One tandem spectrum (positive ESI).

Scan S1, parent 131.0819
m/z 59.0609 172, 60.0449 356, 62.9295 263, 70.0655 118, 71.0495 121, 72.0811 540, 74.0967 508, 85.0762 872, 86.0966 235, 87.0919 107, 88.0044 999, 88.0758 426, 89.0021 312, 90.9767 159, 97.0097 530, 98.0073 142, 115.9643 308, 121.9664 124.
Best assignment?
Mass differences fit HNCO to 88.0758, CO2 to 87.0919, CH2O2 to 85.0762. Main product ions: 88.0758 C4H10NO+, 85.0762 C4H9N2+, 72.0811 C4H10N+, 60.0449 C2H6NO+. Likely formula C5H10N2O2 ([M+H]+, ion C5H11N2O2+). Some main peaks are unassigned, so the spectrum may be mixed. Observed at 425 s.

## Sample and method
Mass spectrometer: Q Exactive
Run type: blank
Data set: U19 T1000 Serum Untargeted Metabolomics
